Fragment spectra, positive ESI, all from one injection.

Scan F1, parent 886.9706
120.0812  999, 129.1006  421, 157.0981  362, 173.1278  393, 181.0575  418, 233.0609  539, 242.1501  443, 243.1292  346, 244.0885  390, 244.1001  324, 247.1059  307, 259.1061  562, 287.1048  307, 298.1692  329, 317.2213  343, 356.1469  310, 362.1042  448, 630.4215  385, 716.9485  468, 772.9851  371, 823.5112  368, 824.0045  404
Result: Low-mass fragments fit 120.0812 C8H10N+. tR 7.1 min.

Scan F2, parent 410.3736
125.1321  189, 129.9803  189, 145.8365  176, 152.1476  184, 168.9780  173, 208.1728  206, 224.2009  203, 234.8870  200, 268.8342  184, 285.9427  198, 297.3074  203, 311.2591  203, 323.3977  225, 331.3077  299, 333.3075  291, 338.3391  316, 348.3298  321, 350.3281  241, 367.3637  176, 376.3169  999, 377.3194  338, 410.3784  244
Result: Low-mass fragments fit 125.1321 C9H17+. tR 8.2 min.

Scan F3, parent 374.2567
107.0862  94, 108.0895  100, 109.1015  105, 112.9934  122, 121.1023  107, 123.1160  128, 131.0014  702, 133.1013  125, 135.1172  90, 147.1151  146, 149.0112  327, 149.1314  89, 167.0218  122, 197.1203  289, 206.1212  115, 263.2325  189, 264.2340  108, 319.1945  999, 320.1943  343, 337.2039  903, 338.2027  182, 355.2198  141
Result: Low-mass fragments fit 135.1172 C10H15+, 133.1013 C10H13+, 109.1015 C8H13+, 107.0862 C8H11+. tR 10.1 min.

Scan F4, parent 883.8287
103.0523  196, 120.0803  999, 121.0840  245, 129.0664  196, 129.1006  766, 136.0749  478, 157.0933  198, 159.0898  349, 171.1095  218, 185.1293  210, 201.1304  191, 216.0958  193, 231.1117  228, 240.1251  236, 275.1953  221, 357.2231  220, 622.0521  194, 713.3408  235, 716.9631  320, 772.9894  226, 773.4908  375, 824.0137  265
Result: Low-mass fragments fit 120.0803 C8H10N+. tR 7.4 min.

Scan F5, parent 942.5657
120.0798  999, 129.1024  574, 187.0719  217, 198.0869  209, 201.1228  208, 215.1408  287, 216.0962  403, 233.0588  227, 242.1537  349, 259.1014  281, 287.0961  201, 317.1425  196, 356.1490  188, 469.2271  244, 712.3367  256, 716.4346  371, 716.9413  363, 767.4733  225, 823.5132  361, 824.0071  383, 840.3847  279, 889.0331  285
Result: Unknown. tR 6.9 min.

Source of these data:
Source: Homo sapiens
Acquired on: maXis
Material: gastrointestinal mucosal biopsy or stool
Method: aqueous extract, maXis
Study: Human dataset
